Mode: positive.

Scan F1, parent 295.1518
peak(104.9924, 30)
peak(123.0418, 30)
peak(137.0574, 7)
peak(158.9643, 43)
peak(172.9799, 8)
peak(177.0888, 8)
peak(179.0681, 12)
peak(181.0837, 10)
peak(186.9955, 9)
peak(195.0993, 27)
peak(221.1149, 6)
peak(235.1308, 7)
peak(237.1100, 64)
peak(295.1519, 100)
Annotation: Best ion formula, uncertain: C14H24NaO5+. Observed at 10.8 min.
Fragment ions: 123.0418 C5H8NaO2+; 137.0574 C6H10NaO2+; 177.0888 C9H14NaO2+; 179.0681 C8H12NaO3+; 181.0837 C8H14NaO3+; 195.0993 C9H16NaO3+; 221.1149 C11H18NaO3+ (loss of C3H6O2); 235.1308 C12H20NaO3+ (loss of C2H4O2); 237.1100 C11H18NaO4+ (loss of C3H6O); 295.1519 C14H24NaO5+ precursor

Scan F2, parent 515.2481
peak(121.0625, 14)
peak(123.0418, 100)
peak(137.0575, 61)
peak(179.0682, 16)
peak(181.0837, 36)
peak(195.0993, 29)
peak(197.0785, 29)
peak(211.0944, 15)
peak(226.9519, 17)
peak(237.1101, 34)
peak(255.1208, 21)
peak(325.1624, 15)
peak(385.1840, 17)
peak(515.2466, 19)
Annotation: Likely formula C23H40O11 ([M+Na]+, ion C23H40NaO11+). Observed at 10.8 min.
Fragment ions: 121.0625 C6H10NaO+; 123.0418 C5H8NaO2+; 137.0575 C6H10NaO2+; 179.0682 C8H12NaO3+; 181.0837 C8H14NaO3+; 195.0993 C9H16NaO3+; 197.0785 C8H14NaO4+; 211.0944 C9H16NaO4+; 237.1101 C11H18NaO4+; 255.1208 C11H20NaO5+; 325.1624 C15H26NaO6+; 385.1840 C17H30NaO8+; 515.2466 C23H40NaO11+ precursor

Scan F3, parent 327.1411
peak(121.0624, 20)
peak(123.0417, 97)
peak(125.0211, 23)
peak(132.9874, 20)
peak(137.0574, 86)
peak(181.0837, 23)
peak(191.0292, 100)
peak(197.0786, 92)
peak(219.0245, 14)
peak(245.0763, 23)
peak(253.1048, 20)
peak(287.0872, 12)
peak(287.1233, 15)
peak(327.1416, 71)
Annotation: Likely formula C14H24O7 ([M+Na]+, ion C14H24NaO7+). Observed at 10.8 min.
Fragment ions: 121.0624 C6H10NaO+; 123.0417 C5H8NaO2+; 125.0211 C4H6NaO3+; 137.0574 C6H10NaO2+; 181.0837 C8H14NaO3+; 197.0786 C8H14NaO4+; 253.1048 C11H18NaO5+ (loss of C3H6O2); 327.1416 C14H24NaO7+ precursor

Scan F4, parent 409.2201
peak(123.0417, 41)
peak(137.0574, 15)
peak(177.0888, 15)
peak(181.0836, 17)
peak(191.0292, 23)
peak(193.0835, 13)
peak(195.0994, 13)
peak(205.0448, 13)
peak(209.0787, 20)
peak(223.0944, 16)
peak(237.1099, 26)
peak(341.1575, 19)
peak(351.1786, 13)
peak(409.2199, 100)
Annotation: Likely formula C20H34O7 ([M+Na]+, ion C20H34NaO7+). This scan alone may not settle the call. Observed at 10.8 min.
Fragment ions: 123.0417 C5H8NaO2+; 137.0574 C6H10NaO2+; 177.0888 C9H14NaO2+; 181.0836 C8H14NaO3+; 193.0835 C9H14NaO3+; 195.0994 C9H16NaO3+; 209.0787 C9H14NaO4+; 223.0944 C10H16NaO4+; 237.1099 C11H18NaO4+; 341.1575 C15H26NaO7+ (loss of C5H8); 351.1786 C17H28NaO6+ (loss of C3H6O); 409.2199 C20H34NaO7+ precursor

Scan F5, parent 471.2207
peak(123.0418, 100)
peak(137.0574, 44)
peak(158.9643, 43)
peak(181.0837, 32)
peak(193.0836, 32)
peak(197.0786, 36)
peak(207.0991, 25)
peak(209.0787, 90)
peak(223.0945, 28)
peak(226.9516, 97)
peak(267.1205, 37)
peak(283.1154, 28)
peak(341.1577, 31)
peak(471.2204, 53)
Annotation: Best ion formula, uncertain: C21H36NaO10+. Another ion of the same compound would help confirm this. Observed at 10.8 min.
Fragment ions: 123.0418 C5H8NaO2+; 137.0574 C6H10NaO2+; 181.0837 C8H14NaO3+; 193.0836 C9H14NaO3+; 197.0786 C8H14NaO4+; 207.0991 C10H16NaO3+; 209.0787 C9H14NaO4+; 223.0945 C10H16NaO4+; 267.1205 C12H20NaO5+; 283.1154 C12H20NaO6+; 341.1577 C15H26NaO7+; 471.2204 C21H36NaO10+ precursor

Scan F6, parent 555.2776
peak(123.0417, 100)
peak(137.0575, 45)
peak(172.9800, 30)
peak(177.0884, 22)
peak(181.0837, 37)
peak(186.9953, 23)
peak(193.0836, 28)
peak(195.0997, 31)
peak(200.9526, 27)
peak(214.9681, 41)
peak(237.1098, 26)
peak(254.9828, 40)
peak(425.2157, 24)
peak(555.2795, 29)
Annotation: Likely formula C26H44O11 ([M+Na]+, ion C26H44NaO11+). Observed at 10.8 min.
Fragment ions: 123.0417 C5H8NaO2+; 137.0575 C6H10NaO2+; 177.0884 C9H14NaO2+; 181.0837 C8H14NaO3+; 193.0836 C9H14NaO3+; 195.0997 C9H16NaO3+; 214.9681 C3H3O11+; 237.1098 C11H18NaO4+; 555.2795 C26H44NaO11+ precursor

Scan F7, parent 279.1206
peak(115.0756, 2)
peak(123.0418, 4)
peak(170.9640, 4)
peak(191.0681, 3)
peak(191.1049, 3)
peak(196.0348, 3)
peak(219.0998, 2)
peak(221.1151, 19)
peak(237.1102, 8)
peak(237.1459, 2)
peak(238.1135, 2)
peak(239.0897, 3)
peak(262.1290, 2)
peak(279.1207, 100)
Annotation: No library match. Formula candidates: C13H20NaO5+ (score 0.10, explains 78%). Precursor loses C2H2O to 237.1102, C2H4O2 to 219.0998. Low-mass fragments fit 115.0756 C6H11O2+. Observed at 10.8 min.

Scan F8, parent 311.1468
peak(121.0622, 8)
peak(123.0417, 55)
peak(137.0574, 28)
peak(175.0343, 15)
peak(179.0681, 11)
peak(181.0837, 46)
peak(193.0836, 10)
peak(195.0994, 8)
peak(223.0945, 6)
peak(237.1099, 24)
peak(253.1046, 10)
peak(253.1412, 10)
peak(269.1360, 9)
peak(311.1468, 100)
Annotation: Likely formula C14H24O6 ([M+Na]+, ion C14H24NaO6+). Observed at 10.8 min.
Fragment ions: 121.0622 C6H10NaO+; 123.0417 C5H8NaO2+; 137.0574 C6H10NaO2+; 179.0681 C8H12NaO3+; 181.0837 C8H14NaO3+; 193.0836 C9H14NaO3+; 195.0994 C9H16NaO3+; 223.0945 C10H16NaO4+ (loss of C4H8O2); 237.1099 C11H18NaO4+ (loss of C3H6O2); 253.1046 C11H18NaO5+ (loss of C3H6O); 253.1412 C12H22NaO4+ (loss of C2H2O2); 269.1360 C12H22NaO5+ (loss of C2H2O); 311.1468 C14H24NaO6+ precursor

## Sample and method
Organism: Chitinophaga sp. CF118
MS platform: Q Exactive
Medium: R2A
Method: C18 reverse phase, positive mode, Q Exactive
Extract: methanol-water (1:1)
Strain: Chitinophaga sp. CF118
Material: culture supernatant
Title: Populus trees 153 microbial isolates
Repository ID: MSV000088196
